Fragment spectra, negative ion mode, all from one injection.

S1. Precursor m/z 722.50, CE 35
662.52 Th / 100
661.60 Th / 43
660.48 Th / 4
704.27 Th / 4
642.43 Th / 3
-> Best ion formula, uncertain: C37H73NO10P-. Eluted at 67.3 min.

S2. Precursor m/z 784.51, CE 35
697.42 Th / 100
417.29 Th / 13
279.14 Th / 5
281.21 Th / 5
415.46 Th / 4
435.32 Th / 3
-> Best ion formula, uncertain: C42H75NO10P-. Eluted at 67.5 min.

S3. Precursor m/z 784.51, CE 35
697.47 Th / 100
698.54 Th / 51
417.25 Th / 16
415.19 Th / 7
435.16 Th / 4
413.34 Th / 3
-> Best ion formula, uncertain: C42H75NO10P-. Eluted at 67.5 min.

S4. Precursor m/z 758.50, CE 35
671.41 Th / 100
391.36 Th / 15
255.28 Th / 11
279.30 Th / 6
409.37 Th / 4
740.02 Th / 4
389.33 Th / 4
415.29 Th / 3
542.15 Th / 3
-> Best ion formula, uncertain: C40H73NO10P-. Eluted at 67.6 min.

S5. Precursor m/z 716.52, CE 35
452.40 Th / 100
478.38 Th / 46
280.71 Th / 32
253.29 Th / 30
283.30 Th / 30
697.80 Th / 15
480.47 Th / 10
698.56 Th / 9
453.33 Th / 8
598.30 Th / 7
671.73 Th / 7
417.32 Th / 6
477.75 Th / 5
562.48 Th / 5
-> Best ion formula, uncertain: C39H75NO8P-. Confidence 0.54. Eluted at 67.6 min.

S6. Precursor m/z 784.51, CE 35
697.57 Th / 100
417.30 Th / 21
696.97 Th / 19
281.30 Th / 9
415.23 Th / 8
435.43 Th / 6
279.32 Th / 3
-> Best ion formula, uncertain: C42H75NO10P-. This scan alone may not settle the call. Eluted at 67.6 min.

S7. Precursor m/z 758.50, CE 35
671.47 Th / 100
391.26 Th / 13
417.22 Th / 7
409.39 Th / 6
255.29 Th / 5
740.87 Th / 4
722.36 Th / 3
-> Best ion formula, uncertain: C40H73NO10P-. Eluted at 67.6 min.

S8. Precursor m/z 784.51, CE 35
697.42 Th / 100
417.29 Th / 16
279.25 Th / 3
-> Best ion formula, uncertain: C42H75NO10P-. This scan alone may not settle the call. Eluted at 67.7 min.

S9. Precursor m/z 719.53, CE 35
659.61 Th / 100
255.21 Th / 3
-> Best ion formula, uncertain: C38H76N2O8P-. Eluted at 67.8 min.

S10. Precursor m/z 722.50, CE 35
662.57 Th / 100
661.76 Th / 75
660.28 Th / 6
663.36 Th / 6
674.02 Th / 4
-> Best ion formula, uncertain: C37H73NO10P-. Eluted at 68.0 min.

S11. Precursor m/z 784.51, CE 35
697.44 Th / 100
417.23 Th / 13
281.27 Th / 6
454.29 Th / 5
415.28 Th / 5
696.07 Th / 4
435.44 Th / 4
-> Tentatively the lipid PE 36:4 (C41H74NO8P, [M+HCOO]-). Confidence 0.66. Eluted at 68.1 min.

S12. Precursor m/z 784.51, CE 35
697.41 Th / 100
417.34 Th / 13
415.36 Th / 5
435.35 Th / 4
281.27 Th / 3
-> Tentatively the lipid PE 36:4 (C41H74NO8P, [M+HCOO]-). Confidence 0.57. Eluted at 68.1 min.

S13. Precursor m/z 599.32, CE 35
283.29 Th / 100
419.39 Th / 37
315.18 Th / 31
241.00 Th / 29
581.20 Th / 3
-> Best ion formula, uncertain: C27H52O12P-. This scan alone may not settle the call. Eluted at 68.2 min.

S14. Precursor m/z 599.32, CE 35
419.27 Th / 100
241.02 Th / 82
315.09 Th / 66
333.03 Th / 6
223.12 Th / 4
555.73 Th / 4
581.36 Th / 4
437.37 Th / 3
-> Best ion formula, uncertain: C27H52O12P-. This scan alone may not settle the call. Eluted at 68.2 min.

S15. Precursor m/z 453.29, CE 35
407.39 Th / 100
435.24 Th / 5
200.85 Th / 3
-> Best ion formula, uncertain: C25H41O7-. Eluted at 68.5 min.

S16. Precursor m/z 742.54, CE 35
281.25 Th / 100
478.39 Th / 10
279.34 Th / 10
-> Best ion formula, uncertain: C41H77NO8P-. Confidence 0.64. Eluted at 68.7 min.

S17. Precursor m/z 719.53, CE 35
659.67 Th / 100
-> Best ion formula, uncertain: C38H76N2O8P-. Eluted at 68.8 min.

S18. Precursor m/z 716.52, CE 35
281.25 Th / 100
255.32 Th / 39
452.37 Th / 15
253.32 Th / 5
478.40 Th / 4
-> Best ion formula, uncertain: C39H75NO8P-. Confidence 0.69. Eluted at 68.9 min.

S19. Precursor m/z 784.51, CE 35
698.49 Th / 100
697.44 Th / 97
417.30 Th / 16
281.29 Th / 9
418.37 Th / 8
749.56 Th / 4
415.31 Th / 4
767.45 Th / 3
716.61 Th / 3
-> Best ion formula, uncertain: C42H75NO10P-. Confidence 0.66. Eluted at 69.1 min.

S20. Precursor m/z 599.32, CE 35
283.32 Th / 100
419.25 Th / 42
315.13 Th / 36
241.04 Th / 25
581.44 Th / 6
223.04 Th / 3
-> Ion formula C27H52O12P-; adduct and structure open. This scan alone may not settle the call. Eluted at 69.1 min.

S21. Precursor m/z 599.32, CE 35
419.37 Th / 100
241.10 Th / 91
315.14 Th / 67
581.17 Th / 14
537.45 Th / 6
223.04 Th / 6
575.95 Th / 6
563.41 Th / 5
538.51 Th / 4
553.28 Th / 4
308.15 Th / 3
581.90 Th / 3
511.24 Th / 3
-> Tentatively the lipid LPI 18:0 (C27H53O12P, [M-H]-). This scan alone may not settle the call. Confidence 0.67. Eluted at 69.1 min.

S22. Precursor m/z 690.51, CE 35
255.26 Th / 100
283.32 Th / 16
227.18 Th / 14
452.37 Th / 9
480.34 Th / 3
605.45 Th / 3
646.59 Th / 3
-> Best ion formula, uncertain: C37H73NO8P-. Eluted at 69.2 min.

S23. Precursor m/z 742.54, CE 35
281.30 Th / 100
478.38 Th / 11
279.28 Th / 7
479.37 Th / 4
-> Best ion formula, uncertain: C41H77NO8P-. This scan alone may not settle the call. Eluted at 69.4 min.

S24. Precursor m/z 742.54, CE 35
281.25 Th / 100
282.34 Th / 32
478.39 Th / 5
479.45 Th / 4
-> Best ion formula, uncertain: C41H77NO8P-. Eluted at 69.5 min.

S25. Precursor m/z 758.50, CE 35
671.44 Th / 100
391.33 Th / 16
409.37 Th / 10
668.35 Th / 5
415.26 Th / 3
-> Best ion formula, uncertain: C40H73NO10P-. Eluted at 69.5 min.

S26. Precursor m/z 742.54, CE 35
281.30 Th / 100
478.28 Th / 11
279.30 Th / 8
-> Best ion formula, uncertain: C41H77NO8P-. This scan alone may not settle the call. Eluted at 69.5 min.

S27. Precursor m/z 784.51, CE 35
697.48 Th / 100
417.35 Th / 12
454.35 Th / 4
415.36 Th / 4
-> Best ion formula, uncertain: C42H75NO10P-. Eluted at 69.7 min.

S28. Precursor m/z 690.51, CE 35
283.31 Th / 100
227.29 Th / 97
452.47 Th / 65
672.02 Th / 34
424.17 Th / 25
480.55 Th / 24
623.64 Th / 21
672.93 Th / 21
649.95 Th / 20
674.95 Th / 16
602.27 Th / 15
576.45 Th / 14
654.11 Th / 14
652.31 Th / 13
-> Best ion formula, uncertain: C37H73NO8P-. Eluted at 70.0 min.

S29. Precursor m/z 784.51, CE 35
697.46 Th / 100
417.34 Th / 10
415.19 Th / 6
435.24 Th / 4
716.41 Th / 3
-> Best ion formula, uncertain: C42H75NO10P-. Eluted at 70.2 min.

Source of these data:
Listed for the study as a whole: food metagenome, blank sample
MS platform: LTQ-FT (Thermo Fisher Scientific)
Run details: organism: food metagenome; food: Cheeses (processed)
Dataset: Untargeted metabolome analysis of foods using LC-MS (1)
